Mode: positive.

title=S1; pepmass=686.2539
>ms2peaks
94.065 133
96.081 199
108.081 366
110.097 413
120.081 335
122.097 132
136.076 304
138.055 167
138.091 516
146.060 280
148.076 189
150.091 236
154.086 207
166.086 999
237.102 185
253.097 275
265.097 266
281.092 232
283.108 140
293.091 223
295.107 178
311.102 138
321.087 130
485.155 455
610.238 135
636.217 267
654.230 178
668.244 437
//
Mass differences fit H2O to 668.244, CH4O to 654.230. Low-mass fragments fit 154.086 C8H12NO2+, 150.091 C9H12NO+, 138.091 C8H12NO+, 138.055 C7H8NO2+, 136.076 C8H10NO+, 122.097 C8H12N+, 120.081 C8H10N+, 110.097 C7H12N+, 108.081 C7H10N+, 96.081 C6H10N+, 94.065 C6H8N+. Possible markers: 136.076 (tyrosine immonium), 120.081 (phenylalanine immonium). Ranked ion formulas (unconfirmed): C33H40N3O13+, score 0.16. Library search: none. Energy setting: 27.5.

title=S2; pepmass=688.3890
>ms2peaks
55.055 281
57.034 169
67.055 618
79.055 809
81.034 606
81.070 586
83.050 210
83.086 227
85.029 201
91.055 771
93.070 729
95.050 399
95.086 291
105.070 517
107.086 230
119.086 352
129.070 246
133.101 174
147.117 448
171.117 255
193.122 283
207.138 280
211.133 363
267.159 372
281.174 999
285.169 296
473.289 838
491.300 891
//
C34H58NO13+; most likely C34H54O13 as [M+NH4]+. No structure assigned. Estimated probability 0.88. Energy setting: 27.5.
Fragment ions: 55.055: C4H7+; 57.034: C3H5O+; 67.055: C5H7+; 79.055: C6H7+; 81.034: C5H5O+; 81.070: C6H9+; 83.050: C5H7O+; 83.086: C6H11+; 85.029: C4H5O2+; 91.055: C7H7+; 93.070: C7H9+; 95.050: C6H7O+; 95.086: C7H11+; 105.070: C8H9+; 107.086: C8H11+; 119.086: C9H11+; 129.070: C10H9+; 133.101: C10H13+; 147.117: C11H15+; 171.117: C13H15+; 193.122: C12H17O2+; 207.138: C13H19O2+; 211.133: C12H19O3+; 267.159: C15H23O4+; 281.174: C16H25O4+; 285.169: C15H25O5+; 491.300: C28H43O7+

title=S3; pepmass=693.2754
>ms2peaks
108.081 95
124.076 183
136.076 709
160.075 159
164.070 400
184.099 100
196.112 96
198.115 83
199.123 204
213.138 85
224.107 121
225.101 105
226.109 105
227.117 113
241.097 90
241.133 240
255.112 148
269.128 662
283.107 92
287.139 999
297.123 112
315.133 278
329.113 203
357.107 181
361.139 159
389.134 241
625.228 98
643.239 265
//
C35H41N4O11+; most likely C35H40N4O11 as [M+H]+. No structure assigned. Estimated probability 0.80. Energy setting: 27.5.
Fragment ions: 108.081: C7H10N+; 124.076: C7H10NO+; 136.076: C8H10NO+; 160.075: C10H10NO+; 164.070: C9H10NO2+; 184.099: C12H12N2+•; 196.112: C14H14N+; 199.123: C13H15N2+; 213.138: C14H17N2+; 224.107: C15H14NO+; 226.109: C14H14N2O+•; 227.117: C14H15N2O+; 241.097: C14H13N2O2+; 241.133: C15H17N2O+; 255.112: C15H15N2O2+; 269.128: C16H17N2O2+; 283.107: C16H15N2O3+; 287.139: C16H19N2O3+; 297.123: C17H17N2O3+; 315.133: C17H19N2O4+; 329.113: C17H17N2O5+; 357.107: C18H17N2O6+; 361.139: C18H21N2O6+; 389.134: C19H21N2O7+; 625.228: C34H33N4O8+; 643.239: C34H35N4O9+

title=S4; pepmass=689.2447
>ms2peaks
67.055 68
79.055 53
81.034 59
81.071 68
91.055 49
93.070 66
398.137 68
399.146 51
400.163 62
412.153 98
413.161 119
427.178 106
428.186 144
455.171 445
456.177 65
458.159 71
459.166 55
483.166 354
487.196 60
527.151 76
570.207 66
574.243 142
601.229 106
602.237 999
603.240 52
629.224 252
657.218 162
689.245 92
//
Tentative composition C35H37N4O11+. Estimated probability 0.81. Energy setting: 27.5.
Fragment ions: 67.055: C5H7+; 79.055: C6H7+; 81.034: C5H5O+; 81.071: C6H9+; 91.055: C7H7+; 93.070: C7H9+; 399.146: C23H19N4O3+; 427.178: C27H25NO4+•; 458.159: C27H24NO6+; 487.196: C26H31O9+; 570.207: C28H32N3O10+; 601.229: C32H33N4O8+; 629.224: C33H33N4O9+; 657.218: C34H33N4O10+; 689.245: C35H37N4O11+ precursor

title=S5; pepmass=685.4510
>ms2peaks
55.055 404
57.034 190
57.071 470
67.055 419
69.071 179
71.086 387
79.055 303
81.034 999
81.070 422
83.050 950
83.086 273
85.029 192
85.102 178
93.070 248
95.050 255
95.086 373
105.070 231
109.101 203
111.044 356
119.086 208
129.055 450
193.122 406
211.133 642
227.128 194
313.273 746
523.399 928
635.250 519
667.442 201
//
Tentative composition C37H65O11+. Estimated probability 0.63. Energy setting: 27.5.
Fragment ions: 55.055: C4H7+; 57.034: C3H5O+; 57.071: C4H9+; 67.055: C5H7+; 69.071: C5H9+; 71.086: C5H11+; 79.055: C6H7+; 81.034: C5H5O+; 81.070: C6H9+; 83.050: C5H7O+; 83.086: C6H11+; 85.029: C4H5O2+; 85.102: C6H13+; 93.070: C7H9+; 95.050: C6H7O+; 95.086: C7H11+; 105.070: C8H9+; 109.101: C8H13+; 111.044: C6H7O2+; 119.086: C9H11+; 129.055: C6H9O3+; 193.122: C12H17O2+; 211.133: C12H19O3+; 227.128: C12H19O4+; 523.399: C31H55O6+; 667.442: C37H63O10+

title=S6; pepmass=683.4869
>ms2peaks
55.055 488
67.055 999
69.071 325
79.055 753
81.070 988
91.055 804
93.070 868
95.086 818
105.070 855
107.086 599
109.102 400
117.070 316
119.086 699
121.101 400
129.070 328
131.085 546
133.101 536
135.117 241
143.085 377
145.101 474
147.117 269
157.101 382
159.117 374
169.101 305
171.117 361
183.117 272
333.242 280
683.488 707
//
Low-mass fragments fit 171.117 C13H15+, 169.101 C13H13+, 159.117 C12H15+, 157.101 C12H13+, 147.117 C11H15+, 145.101 C11H13+, 143.085 C11H11+, 135.117 C10H15+, 133.101 C10H13+, 131.085 C10H11+, 129.070 C10H9+, 121.101 C9H13+, 119.086 C9H11+, 117.070 C9H9+, 109.102 C8H13+, 107.086 C8H11+, 105.070 C8H9+, 95.086 C7H11+, 93.070 C7H9+, 91.055 C7H7+, 81.070 C6H9+. Possible markers: 91.055 (benzyl or tropylium). Formula: undetermined. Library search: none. Energy setting: 27.5.

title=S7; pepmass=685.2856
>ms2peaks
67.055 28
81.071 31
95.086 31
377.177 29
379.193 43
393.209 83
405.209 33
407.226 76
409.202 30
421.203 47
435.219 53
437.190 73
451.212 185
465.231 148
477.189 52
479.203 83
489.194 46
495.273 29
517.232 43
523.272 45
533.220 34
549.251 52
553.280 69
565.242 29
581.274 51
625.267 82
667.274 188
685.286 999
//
Mass differences fit C2H4O2 to 625.267. Low-mass fragments fit 95.086 C7H11+. Formula: undetermined. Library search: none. Energy setting: 27.5.

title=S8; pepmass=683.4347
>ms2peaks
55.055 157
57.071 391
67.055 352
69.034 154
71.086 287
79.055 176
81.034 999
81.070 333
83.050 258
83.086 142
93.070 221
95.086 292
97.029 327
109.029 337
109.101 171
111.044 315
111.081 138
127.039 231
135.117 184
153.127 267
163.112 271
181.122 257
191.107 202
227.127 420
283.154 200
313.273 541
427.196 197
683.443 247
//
Tentative composition C37H63O11+. Estimated probability 0.78. Energy setting: 27.5.
Fragment ions: 55.055: C4H7+; 57.071: C4H9+; 67.055: C5H7+; 69.034: C4H5O+; 71.086: C5H11+; 79.055: C6H7+; 81.034: C5H5O+; 81.070: C6H9+; 83.050: C5H7O+; 83.086: C6H11+; 93.070: C7H9+; 95.086: C7H11+; 97.029: C5H5O2+; 109.029: C6H5O2+; 109.101: C8H13+; 111.044: C6H7O2+; 111.081: C7H11O+; 127.039: C6H7O3+; 135.117: C10H15+; 153.127: C10H17O+; 163.112: C11H15O+; 181.122: C11H17O2+; 191.107: C12H15O2+; 227.127: C12H19O4+; 283.154: C15H23O5+; 313.273: C19H37O3+; 427.196: C21H31O9+; 683.443: C37H63O11+ precursor

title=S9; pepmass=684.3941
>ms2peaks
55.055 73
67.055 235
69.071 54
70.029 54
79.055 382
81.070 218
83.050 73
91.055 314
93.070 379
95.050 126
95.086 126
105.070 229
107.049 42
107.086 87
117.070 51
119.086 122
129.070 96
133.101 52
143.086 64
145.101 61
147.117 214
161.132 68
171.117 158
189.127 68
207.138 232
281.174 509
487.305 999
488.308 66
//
C35H58NO12+; most likely C35H54O12 as [M+NH4]+. No structure assigned. Estimated probability 0.76. Energy setting: 27.5.
Fragment ions: 55.055: C4H7+; 67.055: C5H7+; 69.071: C5H9+; 79.055: C6H7+; 81.070: C6H9+; 83.050: C5H7O+; 91.055: C7H7+; 93.070: C7H9+; 95.050: C6H7O+; 95.086: C7H11+; 105.070: C8H9+; 107.049: C7H7O+; 107.086: C8H11+; 117.070: C9H9+; 119.086: C9H11+; 129.070: C10H9+; 133.101: C10H13+; 143.086: C11H11+; 145.101: C11H13+; 147.117: C11H15+; 161.132: C12H17+; 171.117: C13H15+; 189.127: C13H17O+; 207.138: C13H19O2+; 281.174: C16H25O4+; 487.305: C29H43O6+

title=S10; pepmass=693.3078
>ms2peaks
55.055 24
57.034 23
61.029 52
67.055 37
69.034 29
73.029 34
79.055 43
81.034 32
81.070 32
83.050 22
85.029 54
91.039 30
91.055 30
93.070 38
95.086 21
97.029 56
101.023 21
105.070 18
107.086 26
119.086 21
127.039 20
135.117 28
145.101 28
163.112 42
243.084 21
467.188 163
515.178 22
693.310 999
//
Low-mass fragments fit 163.112 C11H15O+, 145.101 C11H13+, 135.117 C10H15+, 127.039 C6H7O3+, 119.086 C9H11+, 107.086 C8H11+, 105.070 C8H9+, 101.023 C4H5O3+, 97.029 C5H5O2+, 95.086 C7H11+, 93.070 C7H9+, 91.055 C7H7+, 91.039 C3H7O3+, 85.029 C4H5O2+, 83.050 C5H7O+, 81.070 C6H9+, 81.034 C5H5O+, 79.055 C6H7+. Possible markers: 91.055 (benzyl or tropylium). Ranked ion formulas (unconfirmed): C33H50NaO14+, score 0.13. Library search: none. Energy setting: 27.5.

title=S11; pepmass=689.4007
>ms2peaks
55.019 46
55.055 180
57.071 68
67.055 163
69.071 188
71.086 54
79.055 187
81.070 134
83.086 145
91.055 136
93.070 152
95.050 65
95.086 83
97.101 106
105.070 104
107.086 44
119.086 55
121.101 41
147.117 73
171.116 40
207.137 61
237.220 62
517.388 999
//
Low-mass fragments fit 147.117 C11H15+, 119.086 C9H11+, 105.070 C8H9+, 97.101 C7H13+, 95.086 C7H11+, 95.050 C6H7O+, 93.070 C7H9+, 91.055 C7H7+, 83.086 C6H11+, 81.070 C6H9+, 71.086 C5H11+. Formula: undetermined. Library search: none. Energy setting: 27.5.

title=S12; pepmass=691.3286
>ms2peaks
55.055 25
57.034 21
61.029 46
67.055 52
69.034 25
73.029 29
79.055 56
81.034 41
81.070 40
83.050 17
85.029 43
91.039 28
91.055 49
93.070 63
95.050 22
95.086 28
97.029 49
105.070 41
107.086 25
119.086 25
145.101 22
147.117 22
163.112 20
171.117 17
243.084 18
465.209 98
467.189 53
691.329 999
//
Low-mass fragments fit 171.117 C13H15+, 163.112 C11H15O+, 147.117 C11H15+, 145.101 C11H13+, 119.086 C9H11+, 107.086 C8H11+, 105.070 C8H9+, 97.029 C5H5O2+, 95.086 C7H11+, 93.070 C7H9+, 91.055 C7H7+, 91.039 C3H7O3+, 85.029 C4H5O2+, 81.070 C6H9+, 81.034 C5H5O+, 79.055 C6H7+. Possible markers: 91.055 (benzyl or tropylium). Ranked ion formulas (unconfirmed): C34H52NaO13+, score 0.12. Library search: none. Energy setting: 27.5.

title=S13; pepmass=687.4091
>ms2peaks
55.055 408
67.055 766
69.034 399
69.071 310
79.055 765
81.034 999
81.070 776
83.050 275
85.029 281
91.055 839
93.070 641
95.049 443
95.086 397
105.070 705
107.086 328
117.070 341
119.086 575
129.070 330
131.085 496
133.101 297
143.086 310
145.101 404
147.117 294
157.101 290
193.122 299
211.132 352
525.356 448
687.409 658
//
Mass differences fit C6H10O5 to 525.356. Ranked ion formulas (unconfirmed): C39H59O10+, score 0.84. Top candidate: [M+H]+ of C39H58O10. Assuming C39H59O10+: fragments: 525.356 C33H49O5+, 193.122 C12H17O2+, 157.101 C12H13+, 147.117 C11H15+, 145.101 C11H13+, 143.086 C11H11+, 133.101 C10H13+, 131.085 C10H11+, 129.070 C10H9+, 119.086 C9H11+, 117.070 C9H9+, 107.086 C8H11+, 105.070 C8H9+, 95.086 C7H11+, 95.049 C6H7O+, 93.070 C7H9+, 91.055 C7H7+, 85.029 C4H5O2+, 83.050 C5H7O+, 81.070 C6H9+, 81.034 C5H5O+, 79.055 C6H7+, 69.071 C5H9+, 69.034 C4H5O+, 67.055 C5H7+, 55.055 C4H7+. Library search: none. Energy setting: 27.5.

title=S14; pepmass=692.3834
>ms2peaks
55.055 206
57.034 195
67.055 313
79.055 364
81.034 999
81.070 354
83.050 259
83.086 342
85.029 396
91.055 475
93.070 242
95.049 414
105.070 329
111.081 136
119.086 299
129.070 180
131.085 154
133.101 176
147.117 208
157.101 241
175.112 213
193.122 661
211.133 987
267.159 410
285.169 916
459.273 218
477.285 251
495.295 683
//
Tentatively the lipid MGDG 24:4;O4 (C33H54O14, [M+NH4]+). Estimated probability 0.56. Energy setting: 27.5.
Fragment ions: 55.055: C4H7+; 57.034: C3H5O+; 67.055: C5H7+; 79.055: C6H7+; 81.034: C5H5O+; 81.070: C6H9+; 83.050: C5H7O+; 83.086: C6H11+; 85.029: C4H5O2+; 91.055: C7H7+; 93.070: C7H9+; 95.049: C6H7O+; 105.070: C8H9+; 111.081: C7H11O+; 119.086: C9H11+; 129.070: C10H9+; 131.085: C10H11+; 133.101: C10H13+; 147.117: C11H15+; 157.101: C12H13+; 175.112: C12H15O+; 193.122: C12H17O2+; 211.133: C12H19O3+; 267.159: C15H23O4+; 285.169: C15H25O5+; 495.295: C27H43O8+

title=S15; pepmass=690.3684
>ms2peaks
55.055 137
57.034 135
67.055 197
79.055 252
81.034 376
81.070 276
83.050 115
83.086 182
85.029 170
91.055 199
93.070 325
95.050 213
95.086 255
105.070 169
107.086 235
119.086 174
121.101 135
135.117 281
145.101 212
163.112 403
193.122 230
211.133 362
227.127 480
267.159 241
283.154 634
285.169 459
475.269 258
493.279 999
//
Tentatively the lipid MGDG 24:5;O4 (C33H52O14, [M+NH4]+). Estimated probability 0.52. Energy setting: 27.5.
Fragment ions: 55.055: C4H7+; 57.034: C3H5O+; 67.055: C5H7+; 79.055: C6H7+; 81.034: C5H5O+; 81.070: C6H9+; 83.050: C5H7O+; 83.086: C6H11+; 85.029: C4H5O2+; 91.055: C7H7+; 93.070: C7H9+; 95.050: C6H7O+; 95.086: C7H11+; 105.070: C8H9+; 107.086: C8H11+; 119.086: C9H11+; 121.101: C9H13+; 135.117: C10H15+; 145.101: C11H13+; 163.112: C11H15O+; 193.122: C12H17O2+; 211.133: C12H19O3+; 227.127: C12H19O4+; 267.159: C15H23O4+; 283.154: C15H23O5+; 285.169: C15H25O5+; 493.279: C27H41O8+

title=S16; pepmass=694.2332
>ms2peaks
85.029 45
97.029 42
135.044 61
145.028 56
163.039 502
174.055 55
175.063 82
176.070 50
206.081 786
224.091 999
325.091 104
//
Ranked ion formulas (unconfirmed): C32H40NO16+, score 0.85. Assuming C32H40NO16+: main product ions: 325.091 C15H17O8+, 224.091 C11H14NO4+, 206.081 C11H12NO3+, 176.070 C10H10NO2+, 174.055 C10H8NO2+, 163.039 C9H7O3+, 145.028 C9H5O2+, 135.044 C8H7O2+, 97.029 C5H5O2+, 85.029 C4H5O2+. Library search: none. Energy setting: 27.5.

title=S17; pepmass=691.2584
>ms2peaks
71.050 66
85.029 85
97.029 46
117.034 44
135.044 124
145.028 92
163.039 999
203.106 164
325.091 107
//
Tentative composition C34H43O15+. Estimated probability 0.88. Energy setting: 27.5.
Fragment ions: 71.050: C4H7O+; 85.029: C4H5O2+; 97.029: C5H5O2+; 117.034: C8H5O+; 135.044: C8H7O2+; 145.028: C9H5O2+; 163.039: C9H7O3+; 203.106: C13H15O2+; 325.091: C15H17O8+

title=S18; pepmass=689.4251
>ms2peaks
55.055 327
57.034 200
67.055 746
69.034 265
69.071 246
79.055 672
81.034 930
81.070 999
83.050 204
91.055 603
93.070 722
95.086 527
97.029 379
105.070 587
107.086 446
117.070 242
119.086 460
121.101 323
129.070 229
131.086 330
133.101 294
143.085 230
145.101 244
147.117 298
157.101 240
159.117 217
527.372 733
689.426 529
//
Mass differences fit C6H10O5 to 527.372. Low-mass fragments fit 159.117 C12H15+, 157.101 C12H13+, 147.117 C11H15+, 145.101 C11H13+, 143.085 C11H11+, 133.101 C10H13+, 131.086 C10H11+, 129.070 C10H9+, 121.101 C9H13+, 119.086 C9H11+, 117.070 C9H9+, 107.086 C8H11+, 105.070 C8H9+, 97.029 C5H5O2+, 95.086 C7H11+, 93.070 C7H9+, 91.055 C7H7+, 83.050 C5H7O+. Possible markers: 91.055 (benzyl or tropylium). Formula: undetermined. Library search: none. Energy setting: 27.5.

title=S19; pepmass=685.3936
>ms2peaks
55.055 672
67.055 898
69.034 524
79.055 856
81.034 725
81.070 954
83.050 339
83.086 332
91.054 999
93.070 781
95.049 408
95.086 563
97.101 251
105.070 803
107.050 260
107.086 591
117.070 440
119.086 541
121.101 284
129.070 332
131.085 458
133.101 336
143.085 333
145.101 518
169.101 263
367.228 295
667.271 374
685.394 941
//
Tentative composition C39H57O10+. Estimated probability 0.63. Energy setting: 27.5.
Fragment ions: 55.055: C4H7+; 67.055: C5H7+; 69.034: C4H5O+; 79.055: C6H7+; 81.034: C5H5O+; 81.070: C6H9+; 83.050: C5H7O+; 83.086: C6H11+; 91.054: C7H7+; 93.070: C7H9+; 95.049: C6H7O+; 95.086: C7H11+; 97.101: C7H13+; 105.070: C8H9+; 107.050: C7H7O+; 107.086: C8H11+; 117.070: C9H9+; 119.086: C9H11+; 121.101: C9H13+; 129.070: C10H9+; 131.085: C10H11+; 133.101: C10H13+; 143.085: C11H11+; 145.101: C11H13+; 169.101: C13H13+; 685.394: C39H57O10+ precursor

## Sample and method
Organism listed for the study: Catalpa ovata
MS platform: Q Exactive
Study: Reference metabolome of Catalpa ovata, several tissues, redundant spectra removed
